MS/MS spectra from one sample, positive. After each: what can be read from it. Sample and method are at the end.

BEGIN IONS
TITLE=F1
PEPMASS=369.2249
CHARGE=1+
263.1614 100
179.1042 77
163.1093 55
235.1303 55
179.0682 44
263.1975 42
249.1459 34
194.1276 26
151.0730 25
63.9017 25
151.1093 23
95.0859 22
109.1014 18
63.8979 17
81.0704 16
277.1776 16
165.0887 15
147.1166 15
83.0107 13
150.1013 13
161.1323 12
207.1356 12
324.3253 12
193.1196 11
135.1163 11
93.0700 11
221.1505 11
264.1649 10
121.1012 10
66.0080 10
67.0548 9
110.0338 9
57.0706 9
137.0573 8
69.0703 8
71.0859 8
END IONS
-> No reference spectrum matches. No confident formula. By mass alone: 109.1014 C8H13+, 95.0859 C7H11+, 81.0704 C6H9+. Eluted at 8.0 min.

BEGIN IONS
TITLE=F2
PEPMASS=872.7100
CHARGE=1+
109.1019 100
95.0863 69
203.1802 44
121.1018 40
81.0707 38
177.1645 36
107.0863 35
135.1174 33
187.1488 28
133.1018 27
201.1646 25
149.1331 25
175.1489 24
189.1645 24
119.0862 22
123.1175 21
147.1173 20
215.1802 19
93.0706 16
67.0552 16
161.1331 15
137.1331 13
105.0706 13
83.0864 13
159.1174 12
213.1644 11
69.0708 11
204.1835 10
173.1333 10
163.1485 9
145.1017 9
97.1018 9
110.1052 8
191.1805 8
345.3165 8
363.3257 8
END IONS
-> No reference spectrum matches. No confident formula. By mass alone: 135.1174 C10H15+, 133.1018 C10H13+, 109.1019 C8H13+. Eluted at 8.1 min.

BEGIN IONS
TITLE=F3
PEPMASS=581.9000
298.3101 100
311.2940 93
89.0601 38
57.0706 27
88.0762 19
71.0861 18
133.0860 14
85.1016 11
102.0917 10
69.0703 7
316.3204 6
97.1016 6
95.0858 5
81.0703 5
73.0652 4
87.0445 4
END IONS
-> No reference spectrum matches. No confident formula. By mass alone: 89.0601 C4H9O2+, 88.0762 C4H10NO+, 71.0861 C5H11+. Often a marker: 89.0601 (polyethylene glycol unit); isomers are possible. Eluted at 8.0 min.

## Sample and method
Source: Euphorbiaceae
Mass spectrometer: Q-Exactive Plus
Preparation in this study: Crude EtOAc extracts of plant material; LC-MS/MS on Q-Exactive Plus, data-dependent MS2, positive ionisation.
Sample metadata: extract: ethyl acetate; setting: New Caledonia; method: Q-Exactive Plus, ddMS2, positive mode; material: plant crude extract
Dataset: New Caledonian Euphorbiaceae part2
